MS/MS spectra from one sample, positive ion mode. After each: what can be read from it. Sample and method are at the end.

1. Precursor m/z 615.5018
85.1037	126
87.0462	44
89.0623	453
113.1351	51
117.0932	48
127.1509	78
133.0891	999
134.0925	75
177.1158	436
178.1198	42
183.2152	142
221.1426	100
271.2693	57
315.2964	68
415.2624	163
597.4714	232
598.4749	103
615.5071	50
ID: Ion formula probably C37H68NaO5+. The call may need more than this one scan. Some main peaks are unassigned, so the spectrum may be mixed. It comes off at 7.4 min.

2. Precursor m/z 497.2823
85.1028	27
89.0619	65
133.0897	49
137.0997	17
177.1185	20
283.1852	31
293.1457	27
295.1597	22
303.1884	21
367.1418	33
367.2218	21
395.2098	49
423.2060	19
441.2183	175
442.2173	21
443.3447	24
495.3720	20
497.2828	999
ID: Losses from the precursor: C4H8 to 441.2183. Fragments with one fitting formula: 85.1028 C6H13+. Formula: undetermined. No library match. It comes off at 7.7 min.

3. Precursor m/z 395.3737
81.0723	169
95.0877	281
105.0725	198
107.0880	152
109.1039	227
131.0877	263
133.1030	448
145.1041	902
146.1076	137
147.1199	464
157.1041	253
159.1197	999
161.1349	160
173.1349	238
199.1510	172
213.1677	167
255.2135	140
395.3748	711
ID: Formula: undetermined. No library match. It comes off at 7.8 min.

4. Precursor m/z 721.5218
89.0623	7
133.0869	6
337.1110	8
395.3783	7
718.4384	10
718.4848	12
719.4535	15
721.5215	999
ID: Ion formula probably C40H74NaO9+. Another ion of the same compound would help confirm this. It comes off at 7.8 min.

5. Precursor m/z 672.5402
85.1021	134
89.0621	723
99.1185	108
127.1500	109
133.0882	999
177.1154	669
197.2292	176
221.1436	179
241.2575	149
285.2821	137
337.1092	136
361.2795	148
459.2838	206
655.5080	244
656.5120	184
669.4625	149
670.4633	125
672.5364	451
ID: Losses from the precursor: NH3 to 655.5080. Fragments with one fitting formula: 99.1185 C7H15+, 85.1021 C6H13+. Formula: undetermined. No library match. It comes off at 7.8 min.

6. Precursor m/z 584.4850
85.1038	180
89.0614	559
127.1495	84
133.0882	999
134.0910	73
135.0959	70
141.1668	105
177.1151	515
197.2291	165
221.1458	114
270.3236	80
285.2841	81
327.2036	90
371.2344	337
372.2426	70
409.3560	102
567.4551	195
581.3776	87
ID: Losses from the precursor: NH3 to 567.4551. Fragments with one fitting formula: 127.1495 C9H19+, 89.0614 C4H9O2+. Often a marker: 89.0614 (polyethylene glycol unit); isomers are possible. Formula: undetermined. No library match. It comes off at 7.9 min.

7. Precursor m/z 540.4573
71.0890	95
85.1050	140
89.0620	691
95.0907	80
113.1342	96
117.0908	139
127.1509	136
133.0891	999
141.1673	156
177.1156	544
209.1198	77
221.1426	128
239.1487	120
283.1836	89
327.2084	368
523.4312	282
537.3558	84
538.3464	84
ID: Ion formula probably C32H62NO5+. A better scan would help confirm this. Confidence 0.68. It comes off at 7.9 min.
Peak formulas, by exact mass: m/z 113.1342 C8H17+ | m/z 117.0908 C6H13O2+ | m/z 523.4312 C32H59O5+ (loss of NH3)

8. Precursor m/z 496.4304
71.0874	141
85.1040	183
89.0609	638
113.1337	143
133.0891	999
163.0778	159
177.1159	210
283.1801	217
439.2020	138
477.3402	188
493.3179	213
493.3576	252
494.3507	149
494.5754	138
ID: Fragments with one fitting formula: 113.1337 C8H17+, 89.0609 C4H9O2+, 71.0874 C5H11+. Often a marker: 89.0609 (polyethylene glycol unit); isomers are possible. Formula: undetermined. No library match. It comes off at 7.9 min.

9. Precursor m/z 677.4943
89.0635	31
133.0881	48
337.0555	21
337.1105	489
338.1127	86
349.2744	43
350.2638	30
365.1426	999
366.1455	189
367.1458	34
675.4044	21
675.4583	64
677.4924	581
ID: Ion formula probably C38H70NaO8+. Another ion of the same compound would help confirm this. Some main peaks are unassigned, so the spectrum may be mixed. It comes off at 8.0 min.

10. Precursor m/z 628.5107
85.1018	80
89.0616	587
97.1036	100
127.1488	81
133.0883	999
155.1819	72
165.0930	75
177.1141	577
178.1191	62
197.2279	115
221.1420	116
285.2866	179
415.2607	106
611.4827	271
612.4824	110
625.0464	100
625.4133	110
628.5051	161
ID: Losses from the precursor: NH3 to 611.4827. Fragments with one fitting formula: 127.1488 C9H19+, 85.1018 C6H13+. Formula: undetermined. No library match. It comes off at 8.1 min.

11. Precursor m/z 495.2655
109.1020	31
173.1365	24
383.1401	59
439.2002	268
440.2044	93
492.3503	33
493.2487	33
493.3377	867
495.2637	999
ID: Ion formula probably C30H40O4P+. A better scan would help confirm this. It comes off at 8.1 min.

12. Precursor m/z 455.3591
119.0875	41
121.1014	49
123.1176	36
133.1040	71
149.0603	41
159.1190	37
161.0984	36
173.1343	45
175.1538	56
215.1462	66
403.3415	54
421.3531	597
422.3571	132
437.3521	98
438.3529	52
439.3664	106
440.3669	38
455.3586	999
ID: Fragments with one fitting formula: 123.1176 C9H15+. Formula: undetermined. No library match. It comes off at 8.1 min.

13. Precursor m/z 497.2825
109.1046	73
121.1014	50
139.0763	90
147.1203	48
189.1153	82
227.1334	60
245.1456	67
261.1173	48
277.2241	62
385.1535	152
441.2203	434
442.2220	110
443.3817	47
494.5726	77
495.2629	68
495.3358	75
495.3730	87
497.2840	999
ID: Composition C28H43NaO4P+; not identified further. Another ion of the same compound would help confirm this. It comes off at 8.2 min.

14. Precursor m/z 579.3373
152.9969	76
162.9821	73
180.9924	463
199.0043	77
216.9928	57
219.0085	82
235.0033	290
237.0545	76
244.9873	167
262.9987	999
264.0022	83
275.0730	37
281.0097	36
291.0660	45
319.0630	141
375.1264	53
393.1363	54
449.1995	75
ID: Ion formula probably C28H52O10P+. A better scan would help confirm this. It comes off at 8.2 min.

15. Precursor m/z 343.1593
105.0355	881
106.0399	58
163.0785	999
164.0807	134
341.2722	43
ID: Tentative formulas, best first: C18H23N4OS+, score 0.32. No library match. It comes off at 8.2 min.

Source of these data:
Organism: Homo sapiens
MS platform: maXis
Preparation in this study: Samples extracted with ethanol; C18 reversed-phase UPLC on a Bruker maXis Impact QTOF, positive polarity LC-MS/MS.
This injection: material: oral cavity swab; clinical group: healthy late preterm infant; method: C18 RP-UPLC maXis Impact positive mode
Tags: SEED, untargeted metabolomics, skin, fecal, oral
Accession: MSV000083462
